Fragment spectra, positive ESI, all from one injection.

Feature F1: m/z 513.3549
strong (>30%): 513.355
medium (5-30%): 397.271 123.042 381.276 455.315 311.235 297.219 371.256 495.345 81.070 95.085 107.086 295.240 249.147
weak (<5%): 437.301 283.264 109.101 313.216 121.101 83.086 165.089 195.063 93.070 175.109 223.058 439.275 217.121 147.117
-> Low-mass fragments fit 147.117 C11H15+, 121.101 C9H13+, 109.101 C8H13+, 107.086 C8H11+, 95.085 C7H11+, 93.070 C7H9+, 83.086 C6H11+, 81.070 C6H9+. No confident formula. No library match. Retention 10.5 min.

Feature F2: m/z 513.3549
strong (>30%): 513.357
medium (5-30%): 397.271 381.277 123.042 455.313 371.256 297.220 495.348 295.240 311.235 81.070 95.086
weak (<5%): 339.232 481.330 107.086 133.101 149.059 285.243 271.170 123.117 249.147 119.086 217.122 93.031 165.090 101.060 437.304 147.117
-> Low-mass fragments fit 147.117 C11H15+, 133.101 C10H13+, 123.117 C9H15+, 119.086 C9H11+, 107.086 C8H11+, 101.060 C5H9O2+, 95.086 C7H11+, 81.070 C6H9+. No confident formula. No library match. Retention 10.4 min.

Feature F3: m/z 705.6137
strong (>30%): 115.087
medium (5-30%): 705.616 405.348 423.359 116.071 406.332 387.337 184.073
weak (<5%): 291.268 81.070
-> Low-mass fragments fit 116.071 C5H10NO2+, 115.087 C5H11N2O+. No confident formula. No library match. Retention 10.3 min.

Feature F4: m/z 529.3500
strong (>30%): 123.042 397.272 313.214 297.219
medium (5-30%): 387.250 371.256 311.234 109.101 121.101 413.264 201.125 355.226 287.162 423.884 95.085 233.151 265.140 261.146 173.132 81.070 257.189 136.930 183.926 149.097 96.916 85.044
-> Low-mass fragments fit 121.101 C9H13+, 109.101 C8H13+, 95.085 C7H11+, 81.070 C6H9+. No confident formula. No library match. Retention 10.2 min.

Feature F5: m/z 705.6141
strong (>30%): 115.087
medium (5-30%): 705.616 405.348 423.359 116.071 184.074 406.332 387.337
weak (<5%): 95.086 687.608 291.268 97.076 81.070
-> Low-mass fragments fit 116.071 C5H10NO2+, 115.087 C5H11N2O+. No confident formula. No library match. Retention 10.4 min.

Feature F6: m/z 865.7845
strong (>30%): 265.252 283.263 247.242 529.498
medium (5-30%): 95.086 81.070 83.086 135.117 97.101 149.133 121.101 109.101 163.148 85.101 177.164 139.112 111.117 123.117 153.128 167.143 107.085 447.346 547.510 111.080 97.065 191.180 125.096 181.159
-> Low-mass fragments fit 167.143 C11H19O+, 163.148 C12H19+, 153.128 C10H17O+, 149.133 C11H17+, 139.112 C9H15O+, 135.117 C10H15+, 125.096 C8H13O+, 123.117 C9H15+, 121.101 C9H13+, 111.117 C8H15+, 111.080 C7H11O+, 109.101 C8H13+, 107.085 C8H11+, 97.101 C7H13+, 97.065 C6H9O+, 95.086 C7H11+, 85.101 C6H13+, 83.086 C6H11+, 81.070 C6H9+. No confident formula. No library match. Retention 10.5 min.

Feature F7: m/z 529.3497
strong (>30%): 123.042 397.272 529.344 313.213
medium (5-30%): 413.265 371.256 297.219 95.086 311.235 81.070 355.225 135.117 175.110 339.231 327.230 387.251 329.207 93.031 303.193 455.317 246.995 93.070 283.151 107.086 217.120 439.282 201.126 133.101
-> Low-mass fragments fit 135.117 C10H15+, 133.101 C10H13+, 107.086 C8H11+, 95.086 C7H11+, 93.070 C7H9+, 81.070 C6H9+. No confident formula. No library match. Retention 10.5 min.

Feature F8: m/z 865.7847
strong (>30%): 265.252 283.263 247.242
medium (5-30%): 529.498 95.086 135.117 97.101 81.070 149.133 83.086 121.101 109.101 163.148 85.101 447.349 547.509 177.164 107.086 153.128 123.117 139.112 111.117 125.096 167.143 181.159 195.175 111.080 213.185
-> Low-mass fragments fit 167.143 C11H19O+, 163.148 C12H19+, 153.128 C10H17O+, 149.133 C11H17+, 139.112 C9H15O+, 135.117 C10H15+, 125.096 C8H13O+, 123.117 C9H15+, 121.101 C9H13+, 111.117 C8H15+, 111.080 C7H11O+, 109.101 C8H13+, 107.086 C8H11+, 97.101 C7H13+, 95.086 C7H11+, 85.101 C6H13+, 83.086 C6H11+, 81.070 C6H9+. No confident formula. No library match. Retention 10.4 min.

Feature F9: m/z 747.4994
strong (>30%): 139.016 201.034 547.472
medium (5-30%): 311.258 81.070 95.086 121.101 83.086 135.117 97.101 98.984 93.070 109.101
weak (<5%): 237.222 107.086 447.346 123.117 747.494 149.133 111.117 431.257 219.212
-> Low-mass fragments fit 135.117 C10H15+, 121.101 C9H13+, 109.101 C8H13+, 97.101 C7H13+, 95.086 C7H11+, 93.070 C7H9+, 83.086 C6H11+, 81.070 C6H9+. No confident formula. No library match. Retention 10.4 min.

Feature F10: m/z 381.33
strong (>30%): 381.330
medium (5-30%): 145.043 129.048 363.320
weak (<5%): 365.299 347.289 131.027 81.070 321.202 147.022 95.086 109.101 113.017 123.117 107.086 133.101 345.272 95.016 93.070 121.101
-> Low-mass fragments fit 123.117 C9H15+, 109.101 C8H13+, 95.086 C7H11+, 81.070 C6H9+. No confident formula. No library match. Retention 10.6 min.

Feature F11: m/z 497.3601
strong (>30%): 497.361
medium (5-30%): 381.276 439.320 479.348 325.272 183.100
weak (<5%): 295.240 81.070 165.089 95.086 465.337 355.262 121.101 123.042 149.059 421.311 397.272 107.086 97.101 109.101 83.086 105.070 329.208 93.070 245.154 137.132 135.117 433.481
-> Low-mass fragments fit 137.132 C10H17+, 135.117 C10H15+, 121.101 C9H13+, 109.101 C8H13+, 107.086 C8H11+, 105.070 C8H9+, 97.101 C7H13+, 95.086 C7H11+, 93.070 C7H9+, 83.086 C6H11+, 81.070 C6H9+. No confident formula. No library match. Retention 10.5 min.

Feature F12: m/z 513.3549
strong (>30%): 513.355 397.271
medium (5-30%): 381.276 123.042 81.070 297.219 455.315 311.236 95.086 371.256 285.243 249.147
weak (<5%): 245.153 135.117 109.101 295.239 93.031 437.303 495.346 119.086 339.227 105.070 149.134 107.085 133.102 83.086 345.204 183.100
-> Low-mass fragments fit 135.117 C10H15+, 133.102 C10H13+, 119.086 C9H11+, 109.101 C8H13+, 107.085 C8H11+, 105.070 C8H9+, 95.086 C7H11+, 83.086 C6H11+, 81.070 C6H9+. No confident formula. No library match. Retention 10.3 min.

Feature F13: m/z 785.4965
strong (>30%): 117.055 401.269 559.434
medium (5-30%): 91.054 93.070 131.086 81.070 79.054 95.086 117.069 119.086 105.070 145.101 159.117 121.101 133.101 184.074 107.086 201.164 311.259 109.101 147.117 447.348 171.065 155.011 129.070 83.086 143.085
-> Low-mass fragments fit 171.065 C8H11O4+, 159.117 C12H15+, 147.117 C11H15+, 145.101 C11H13+, 143.085 C11H11+, 133.101 C10H13+, 131.086 C10H11+, 129.070 C10H9+, 121.101 C9H13+, 119.086 C9H11+, 117.055 C5H9O3+, 109.101 C8H13+, 107.086 C8H11+, 105.070 C8H9+, 95.086 C7H11+, 93.070 C7H9+, 91.054 C7H7+, 83.086 C6H11+, 81.070 C6H9+, 79.054 C6H7+. No confident formula. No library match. Retention 10.4 min.

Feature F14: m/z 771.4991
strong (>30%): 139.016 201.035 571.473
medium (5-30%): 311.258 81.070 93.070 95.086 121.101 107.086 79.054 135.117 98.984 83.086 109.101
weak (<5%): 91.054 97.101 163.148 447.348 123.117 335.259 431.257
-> Low-mass fragments fit 135.117 C10H15+, 121.101 C9H13+, 109.101 C8H13+, 107.086 C8H11+, 95.086 C7H11+, 93.070 C7H9+, 83.086 C6H11+, 81.070 C6H9+, 79.054 C6H7+. No confident formula. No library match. Retention 10.4 min.

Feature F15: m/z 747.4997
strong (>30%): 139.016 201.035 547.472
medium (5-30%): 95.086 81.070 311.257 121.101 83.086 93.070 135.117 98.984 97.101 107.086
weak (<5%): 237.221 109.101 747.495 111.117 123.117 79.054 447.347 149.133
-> Low-mass fragments fit 135.117 C10H15+, 121.101 C9H13+, 107.086 C8H11+, 97.101 C7H13+, 95.086 C7H11+, 93.070 C7H9+, 83.086 C6H11+, 81.070 C6H9+. No confident formula. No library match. Retention 10.3 min.

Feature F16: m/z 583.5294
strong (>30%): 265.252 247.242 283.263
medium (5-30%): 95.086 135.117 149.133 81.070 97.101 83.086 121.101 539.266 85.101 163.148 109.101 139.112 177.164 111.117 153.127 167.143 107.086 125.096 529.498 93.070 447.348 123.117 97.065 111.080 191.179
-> Low-mass fragments fit 167.143 C11H19O+, 163.148 C12H19+, 153.127 C10H17O+, 149.133 C11H17+, 139.112 C9H15O+, 135.117 C10H15+, 125.096 C8H13O+, 123.117 C9H15+, 121.101 C9H13+, 111.117 C8H15+, 111.080 C7H11O+, 109.101 C8H13+, 107.086 C8H11+, 97.101 C7H13+, 97.065 C6H9O+, 95.086 C7H11+, 93.070 C7H9+, 85.101 C6H13+, 83.086 C6H11+, 81.070 C6H9+. No confident formula. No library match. Retention 10.5 min.

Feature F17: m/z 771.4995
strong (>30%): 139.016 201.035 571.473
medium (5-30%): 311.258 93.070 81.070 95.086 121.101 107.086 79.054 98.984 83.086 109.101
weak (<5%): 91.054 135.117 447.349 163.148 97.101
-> Low-mass fragments fit 121.101 C9H13+, 109.101 C8H13+, 107.086 C8H11+, 95.086 C7H11+, 93.070 C7H9+, 83.086 C6H11+, 81.070 C6H9+, 79.054 C6H7+. No confident formula. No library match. Retention 10.3 min.

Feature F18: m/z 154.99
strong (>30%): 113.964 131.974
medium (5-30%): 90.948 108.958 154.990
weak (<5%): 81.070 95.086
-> Reads as iron adduct ion (FeC4H7N2O+). Estimated probability 0.92. Retention 10.3 min.

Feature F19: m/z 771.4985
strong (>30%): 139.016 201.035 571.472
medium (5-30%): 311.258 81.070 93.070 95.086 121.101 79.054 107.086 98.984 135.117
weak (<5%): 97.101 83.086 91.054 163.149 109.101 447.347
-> Low-mass fragments fit 135.117 C10H15+, 121.101 C9H13+, 107.086 C8H11+, 95.086 C7H11+, 93.070 C7H9+, 81.070 C6H9+, 79.054 C6H7+. No confident formula. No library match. Retention 10.2 min.

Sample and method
Organism listed for the study: Pseudonitzschia
Instrument: Q-Exactive
Data set: Pseudonitzschia Metabolomes
